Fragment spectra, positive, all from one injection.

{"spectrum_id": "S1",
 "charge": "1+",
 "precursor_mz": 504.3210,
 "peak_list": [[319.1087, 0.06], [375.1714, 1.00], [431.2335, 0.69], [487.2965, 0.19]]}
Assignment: Best ion formula, uncertain: C29H47NO4P+. Estimated probability 0.59. Eluted at 938 s.
Peak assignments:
319.1087 C17H20O4P+ (loss of C12H27N)
375.1714 C21H28O4P+ (loss of C8H19N)
431.2335 C25H36O4P+ (loss of C4H11N)
487.2965 C29H44O4P+ (loss of NH3)
Ranked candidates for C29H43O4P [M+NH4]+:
0.47 CC(C)(C)c1cc2c(c(C(C)(C)C)c1)OP(=O)(O)Oc1c(cc(C(C)(C)C)cc1C(C)(C)C)C2
0.53 none of these

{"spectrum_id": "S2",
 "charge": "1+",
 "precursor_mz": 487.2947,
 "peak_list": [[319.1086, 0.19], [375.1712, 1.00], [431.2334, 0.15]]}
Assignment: Tentatively CC(C)(C)c1cc2c(c(C(C)(C)C)c1)OP(=O)(O)Oc1c(cc(C(C)(C)C)cc1C(C)(C)C)C2 (C29H43O4P, [M+H]+). Likely class: Organic phosphoric acids and derivatives. Estimated probability 0.54. Eluted at 939 s.
Peak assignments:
319.1086 C17H20O4P+ (loss of C12H24)
375.1712 C21H28O4P+ (loss of C8H16)
431.2334 C25H36O4P+ (loss of C4H8)
Ranked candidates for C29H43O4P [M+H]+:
0.54 CC(C)(C)c1cc2c(c(C(C)(C)C)c1)OP(=O)(O)Oc1c(cc(C(C)(C)C)cc1C(C)(C)C)C2
0.04 CC(C)(C)c1ccc2c(C(C)(C)C)c1Cc1c(C(C)(C)C)ccc(c1C(C)(C)C)OP(=O)(O)O2
0.04 COP1(=O)Oc2c(cc(C(C)(C)C)cc2C(C)(C)C)-c2cc(C(C)(C)C)cc(C(C)(C)C)c2O1
0.04 CC(C)(C)c1cc2c(c(C(C)(C)C)c1)Cc1c(cc(C(C)(C)C)cc1C(C)(C)C)OP(=O)(O)O2
0.34 none of these

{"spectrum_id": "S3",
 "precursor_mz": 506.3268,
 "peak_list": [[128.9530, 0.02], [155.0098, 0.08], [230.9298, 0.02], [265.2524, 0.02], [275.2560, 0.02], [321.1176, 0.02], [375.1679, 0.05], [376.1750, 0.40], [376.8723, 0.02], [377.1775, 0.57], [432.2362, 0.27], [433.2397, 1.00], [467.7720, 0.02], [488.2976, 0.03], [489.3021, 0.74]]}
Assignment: Precursor loses NH3 to 489.3021. Formula candidates: C23H49NNaO9+, score 0.16. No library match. Eluted at 943 s.

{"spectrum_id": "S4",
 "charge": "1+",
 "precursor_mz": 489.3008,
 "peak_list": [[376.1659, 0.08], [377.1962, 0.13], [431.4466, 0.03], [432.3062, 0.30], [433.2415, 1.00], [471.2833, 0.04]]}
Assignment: Best ion formula, uncertain: C29H44O4P+. The selected precursor is its M+2 isotope peak. Eluted at 947 s.

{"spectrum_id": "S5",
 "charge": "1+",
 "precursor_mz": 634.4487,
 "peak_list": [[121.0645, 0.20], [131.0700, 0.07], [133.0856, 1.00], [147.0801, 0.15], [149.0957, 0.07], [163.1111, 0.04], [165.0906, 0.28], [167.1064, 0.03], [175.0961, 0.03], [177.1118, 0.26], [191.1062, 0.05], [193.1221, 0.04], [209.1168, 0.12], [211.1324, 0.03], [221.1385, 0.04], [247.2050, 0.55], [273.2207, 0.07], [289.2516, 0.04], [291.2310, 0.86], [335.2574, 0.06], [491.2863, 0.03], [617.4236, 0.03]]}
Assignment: Tentatively Nonoxynol-9, CCCCCCCCCc1ccc(OCCOCCOCCOCCOCCOCCOCCOCCOCCO)cc1 (C33H60O10, [M+NH4]+). Estimated probability 0.52. Eluted at 948 s.
Peak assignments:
121.0645 C8H9O+
131.0700 C6H11O3+
133.0856 C6H13O3+
147.0801 C10H11O+
149.0957 C10H13O+
165.0906 C10H13O2+
177.1118 C8H17O4+
191.1062 C12H15O2+
209.1168 C12H17O3+
247.2050 C17H27O+
273.2207 C19H29O+
291.2310 C19H31O2+
335.2574 C21H35O3+
Ranked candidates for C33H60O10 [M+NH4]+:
0.52 Nonoxynol-9, CCCCCCCCCc1ccc(OCCOCCOCCOCCOCCOCCOCCOCCOCCO)cc1
0.07 CCC(C)CCC(CC)c1ccc(OCCOCCOCCOCCOCCOCCOCCOCCOCCO)cc1
0.06 CCC(C)CC(C)(CC)c1ccc(OCCOCCOCCOCCOCCOCCOCCOCCOCCO)cc1
0.05 CCCCCCC(C)(C)c1ccc(OCCOCCOCCOCCOCCOCCOCCOCCOCCO)cc1
0.30 none of these

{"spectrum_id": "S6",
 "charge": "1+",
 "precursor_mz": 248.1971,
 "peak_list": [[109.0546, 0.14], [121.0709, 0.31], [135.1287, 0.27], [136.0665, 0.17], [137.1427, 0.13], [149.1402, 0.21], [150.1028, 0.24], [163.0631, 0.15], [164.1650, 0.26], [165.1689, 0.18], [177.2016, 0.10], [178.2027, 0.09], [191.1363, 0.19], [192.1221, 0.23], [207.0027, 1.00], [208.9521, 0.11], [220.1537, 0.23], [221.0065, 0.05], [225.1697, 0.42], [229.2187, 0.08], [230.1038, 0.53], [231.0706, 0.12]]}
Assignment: Best ion formula, uncertain: C14H27NNaO+. This ion alone may not settle the call. Much of the strong signal is not assigned to this ion. Eluted at 950 s.

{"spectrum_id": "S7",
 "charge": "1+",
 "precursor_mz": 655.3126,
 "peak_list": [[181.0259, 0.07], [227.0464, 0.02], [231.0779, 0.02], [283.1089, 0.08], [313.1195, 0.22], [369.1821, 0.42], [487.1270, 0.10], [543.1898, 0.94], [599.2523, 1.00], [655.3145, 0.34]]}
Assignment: Precursor loses C4H8 to 599.2523. Formula candidates: C40H44N2NaO5+, score 0.19. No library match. Eluted at 954 s.

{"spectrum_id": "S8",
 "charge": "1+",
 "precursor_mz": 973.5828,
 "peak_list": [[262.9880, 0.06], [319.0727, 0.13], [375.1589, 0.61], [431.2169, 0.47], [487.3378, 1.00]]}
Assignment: Best ion formula, uncertain: C58H87O8P2+. A better scan would help confirm this. Eluted at 957 s.

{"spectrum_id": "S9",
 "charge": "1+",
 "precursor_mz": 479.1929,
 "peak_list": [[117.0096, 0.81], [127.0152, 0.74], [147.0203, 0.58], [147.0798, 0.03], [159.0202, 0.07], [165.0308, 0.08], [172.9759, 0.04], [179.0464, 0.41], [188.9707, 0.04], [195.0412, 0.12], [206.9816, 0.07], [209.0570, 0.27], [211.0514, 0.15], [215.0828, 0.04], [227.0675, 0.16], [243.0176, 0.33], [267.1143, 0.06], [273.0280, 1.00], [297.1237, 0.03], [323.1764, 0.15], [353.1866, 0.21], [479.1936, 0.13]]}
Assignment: Likely formula C21H36O8P2 ([M+H]+, ion C21H37O8P2+). Estimated probability 0.81. Eluted at 962 s.
Peak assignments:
127.0152 C2H8O4P+
147.0203 C5H8O3P+
159.0202 C6H8O3P+
165.0308 C5H10O4P+
179.0464 C6H12O4P+
195.0412 C6H12O5P+
206.9816 C2H9O7P2+
209.0570 C7H14O5P+
211.0514 C10H12O3P+
215.0828 C10H16O3P+
243.0176 C6H13O6P2+
267.1143 C14H20O3P+
273.0280 C7H15O7P2+
323.1764 C18H28O3P+ (loss of C3H9O5P)
353.1866 C19H30O4P+ (loss of C2H7O4P)
479.1936 precursor
Ranked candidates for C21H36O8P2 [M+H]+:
0.13 COP(=O)(OC)OCC1(CO)COP(Oc2ccc(C(C)(C)C)cc2C(C)(C)C)OC1 (in silico)
0.87 none of these

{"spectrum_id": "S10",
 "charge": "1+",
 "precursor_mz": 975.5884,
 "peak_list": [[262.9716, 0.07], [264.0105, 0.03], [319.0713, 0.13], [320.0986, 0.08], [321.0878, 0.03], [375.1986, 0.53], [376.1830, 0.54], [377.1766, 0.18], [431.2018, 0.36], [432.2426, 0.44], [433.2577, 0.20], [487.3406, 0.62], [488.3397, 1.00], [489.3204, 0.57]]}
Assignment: Best ion formula, uncertain: C58H87O8P2+. The selected precursor is its M+2 isotope peak. Estimated probability 0.73. Eluted at 965 s.

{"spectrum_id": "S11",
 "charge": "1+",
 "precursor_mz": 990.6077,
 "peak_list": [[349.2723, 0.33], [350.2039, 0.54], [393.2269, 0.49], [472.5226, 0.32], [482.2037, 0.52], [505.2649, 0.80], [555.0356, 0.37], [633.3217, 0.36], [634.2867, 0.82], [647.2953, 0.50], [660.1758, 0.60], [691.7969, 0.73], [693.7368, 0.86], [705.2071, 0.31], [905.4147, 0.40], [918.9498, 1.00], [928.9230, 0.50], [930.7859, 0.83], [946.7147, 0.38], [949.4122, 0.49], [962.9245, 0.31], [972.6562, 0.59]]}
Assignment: Best ion formula, uncertain: C58H90NO8P2+. This ion alone may not settle the call. Much of the strong signal is not assigned to this ion. Eluted at 969 s.

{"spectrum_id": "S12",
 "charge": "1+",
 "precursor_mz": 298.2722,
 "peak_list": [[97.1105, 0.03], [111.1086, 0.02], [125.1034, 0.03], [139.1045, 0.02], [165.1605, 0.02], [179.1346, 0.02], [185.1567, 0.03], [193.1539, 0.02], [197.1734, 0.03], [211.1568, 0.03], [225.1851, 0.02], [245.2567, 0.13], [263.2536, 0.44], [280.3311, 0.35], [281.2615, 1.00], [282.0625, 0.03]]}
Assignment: Best ion formula, uncertain: C18H36NO2+. Much of the strong signal is not assigned to this ion. Eluted at 974 s.

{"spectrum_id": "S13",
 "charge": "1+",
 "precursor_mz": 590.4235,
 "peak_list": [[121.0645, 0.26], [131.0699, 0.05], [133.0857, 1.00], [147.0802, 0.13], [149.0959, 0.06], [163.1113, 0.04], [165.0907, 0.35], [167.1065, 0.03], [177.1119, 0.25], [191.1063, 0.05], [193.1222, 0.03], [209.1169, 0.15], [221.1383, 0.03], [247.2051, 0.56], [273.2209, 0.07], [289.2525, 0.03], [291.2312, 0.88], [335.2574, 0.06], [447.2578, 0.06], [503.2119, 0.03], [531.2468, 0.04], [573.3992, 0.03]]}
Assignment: Tentatively CCCCCCCCCc1ccc(OCCOCCOCCOCCOCCOCCOCCOCCO)cc1 or a related isomer (C31H56O9, [M+NH4]+). Estimated probability 0.52. Eluted at 980 s.
Peak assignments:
121.0645 C8H9O+
131.0699 C6H11O3+
147.0802 C10H11O+
149.0959 C10H13O+
165.0907 C10H13O2+
191.1063 C12H15O2+
209.1169 C12H17O3+
247.2051 C17H27O+
273.2209 C19H29O+
291.2312 C19H31O2+
447.2578 C22H39O9+ (loss of C9H21N)
Ranked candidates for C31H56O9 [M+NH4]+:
0.40 CCCCCCCCCc1ccc(OCCOCCOCCOCCOCCOCCOCCOCCO)cc1
0.08 CCCCCCC(C)(C)c1ccc(OCCOCCOCCOCCOCCOCCOCCOCCO)cc1
0.04 CCCCC(CCCC)c1ccc(OCCOCCOCCOCCOCCOCCOCCOCCO)cc1
0.04 CCC(C)CCC(CC)c1ccc(OCCOCCOCCOCCOCCOCCOCCOCCO)cc1
0.44 none of these

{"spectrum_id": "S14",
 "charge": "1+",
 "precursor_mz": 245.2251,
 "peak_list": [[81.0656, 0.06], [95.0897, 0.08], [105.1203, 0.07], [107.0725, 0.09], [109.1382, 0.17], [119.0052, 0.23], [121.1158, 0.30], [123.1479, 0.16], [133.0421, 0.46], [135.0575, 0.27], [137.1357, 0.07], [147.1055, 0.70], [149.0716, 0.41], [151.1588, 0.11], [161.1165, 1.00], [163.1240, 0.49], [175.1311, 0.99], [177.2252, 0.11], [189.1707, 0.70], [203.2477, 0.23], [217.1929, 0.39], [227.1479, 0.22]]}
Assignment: Ion formula C18H29+; adduct and structure open. A better scan would help confirm this. Much of the strong signal is not assigned to this ion. Eluted at 990 s.

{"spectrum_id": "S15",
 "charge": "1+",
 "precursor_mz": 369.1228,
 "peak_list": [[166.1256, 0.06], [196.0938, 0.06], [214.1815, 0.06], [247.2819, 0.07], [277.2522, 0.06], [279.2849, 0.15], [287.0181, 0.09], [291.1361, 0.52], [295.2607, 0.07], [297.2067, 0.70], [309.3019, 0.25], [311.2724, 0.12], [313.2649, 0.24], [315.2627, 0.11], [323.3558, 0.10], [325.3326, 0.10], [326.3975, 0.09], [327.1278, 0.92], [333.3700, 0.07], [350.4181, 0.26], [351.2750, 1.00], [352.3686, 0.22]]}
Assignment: Best ion formula, uncertain: C21H22O4P+. A better scan would help confirm this. Eluted at 995 s.

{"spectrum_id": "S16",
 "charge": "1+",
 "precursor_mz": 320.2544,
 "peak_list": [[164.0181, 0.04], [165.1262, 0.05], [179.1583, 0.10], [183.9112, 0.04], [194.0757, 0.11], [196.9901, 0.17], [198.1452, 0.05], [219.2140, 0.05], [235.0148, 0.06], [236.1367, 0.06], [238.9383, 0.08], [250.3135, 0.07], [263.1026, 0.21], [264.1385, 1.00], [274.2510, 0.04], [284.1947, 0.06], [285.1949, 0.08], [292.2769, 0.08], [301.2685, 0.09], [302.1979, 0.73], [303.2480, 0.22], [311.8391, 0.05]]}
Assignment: Ion formula C18H35NNaO2+; adduct and structure open. This ion alone may not settle the call. Eluted at 1000 s.

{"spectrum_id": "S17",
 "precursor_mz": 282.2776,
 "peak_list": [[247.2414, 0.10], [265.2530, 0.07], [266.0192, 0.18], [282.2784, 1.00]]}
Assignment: Ion formula C18H36NO+; adduct and structure open. Eluted at 1000 s.

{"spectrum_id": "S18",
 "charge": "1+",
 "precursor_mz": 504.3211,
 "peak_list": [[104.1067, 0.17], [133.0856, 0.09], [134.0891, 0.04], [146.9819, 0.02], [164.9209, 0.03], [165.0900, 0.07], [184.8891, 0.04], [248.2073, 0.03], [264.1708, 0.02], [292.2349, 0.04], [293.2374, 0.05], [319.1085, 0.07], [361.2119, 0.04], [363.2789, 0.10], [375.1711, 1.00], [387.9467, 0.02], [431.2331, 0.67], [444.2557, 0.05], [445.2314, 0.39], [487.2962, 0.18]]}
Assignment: Best ion formula, uncertain: C29H47NO4P+. Estimated probability 0.59. Eluted at 1008 s.
Peak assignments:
319.1085 C17H20O4P+ (loss of C12H27N)
375.1711 C21H28O4P+ (loss of C8H19N)
431.2331 C25H36O4P+ (loss of C4H11N)
487.2962 C29H44O4P+ (loss of NH3)
Ranked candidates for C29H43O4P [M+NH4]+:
0.47 CC(C)(C)c1cc2c(c(C(C)(C)C)c1)OP(=O)(O)Oc1c(cc(C(C)(C)C)cc1C(C)(C)C)C2
0.53 none of these

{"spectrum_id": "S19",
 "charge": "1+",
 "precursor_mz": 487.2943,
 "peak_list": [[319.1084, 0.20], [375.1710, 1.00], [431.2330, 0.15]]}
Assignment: Tentatively CC(C)(C)c1cc2c(c(C(C)(C)C)c1)OP(=O)(O)Oc1c(cc(C(C)(C)C)cc1C(C)(C)C)C2 (C29H43O4P, [M+H]+). Likely class: Organic phosphoric acids and derivatives. Estimated probability 0.54. Eluted at 1009 s.
Peak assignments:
319.1084 C17H20O4P+ (loss of C12H24)
375.1710 C21H28O4P+ (loss of C8H16)
431.2330 C25H36O4P+ (loss of C4H8)
Ranked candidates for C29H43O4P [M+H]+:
0.54 CC(C)(C)c1cc2c(c(C(C)(C)C)c1)OP(=O)(O)Oc1c(cc(C(C)(C)C)cc1C(C)(C)C)C2
0.04 CC(C)(C)c1ccc2c(C(C)(C)C)c1Cc1c(C(C)(C)C)ccc(c1C(C)(C)C)OP(=O)(O)O2
0.04 COP1(=O)Oc2c(cc(C(C)(C)C)cc2C(C)(C)C)-c2cc(C(C)(C)C)cc(C(C)(C)C)c2O1
0.04 CC(C)(C)c1cc2c(c(C(C)(C)C)c1)Cc1c(cc(C(C)(C)C)cc1C(C)(C)C)OP(=O)(O)O2
0.34 none of these

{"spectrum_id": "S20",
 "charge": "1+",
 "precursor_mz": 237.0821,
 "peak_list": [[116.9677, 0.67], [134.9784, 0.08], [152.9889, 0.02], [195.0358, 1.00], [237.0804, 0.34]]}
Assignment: Probably not a sample metabolite as such: calcium adduct ion, CaC8H21O3S+. Estimated probability 0.93. Eluted at 1015 s.

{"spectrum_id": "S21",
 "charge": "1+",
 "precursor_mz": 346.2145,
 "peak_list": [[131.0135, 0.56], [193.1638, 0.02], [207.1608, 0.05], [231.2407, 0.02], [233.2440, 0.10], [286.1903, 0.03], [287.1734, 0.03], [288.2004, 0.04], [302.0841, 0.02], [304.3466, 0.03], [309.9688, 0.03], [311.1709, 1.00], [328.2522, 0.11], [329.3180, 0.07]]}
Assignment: Best ion formula, uncertain: C24H28NO+. A better scan would help confirm this. Much of the strong signal is not assigned to this ion. Eluted at 1019 s.

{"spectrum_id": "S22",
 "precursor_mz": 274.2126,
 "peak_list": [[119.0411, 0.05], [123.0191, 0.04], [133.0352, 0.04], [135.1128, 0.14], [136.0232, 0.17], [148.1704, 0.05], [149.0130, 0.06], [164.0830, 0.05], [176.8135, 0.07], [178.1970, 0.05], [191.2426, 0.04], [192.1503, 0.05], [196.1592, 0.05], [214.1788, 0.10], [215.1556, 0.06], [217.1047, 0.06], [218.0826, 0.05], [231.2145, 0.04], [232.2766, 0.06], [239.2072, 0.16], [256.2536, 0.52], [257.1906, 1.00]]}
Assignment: Ion formula C16H29NNaO+; adduct and structure open. This ion alone may not settle the call. Much of the strong signal is not assigned to this ion. Eluted at 1022 s.

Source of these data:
Organism or sample type: Homo sapiens
MS platform: LTQ Orbitrap Velos
Run details: treatment: MERS-CoV delta35 mutant infection; time: 3 hours; material: Calu-3 2B4 cells; method: lipidomics, positive mode
Project: Human Calu-3 cell lipidome response to an icMERS coronavirus
Tags: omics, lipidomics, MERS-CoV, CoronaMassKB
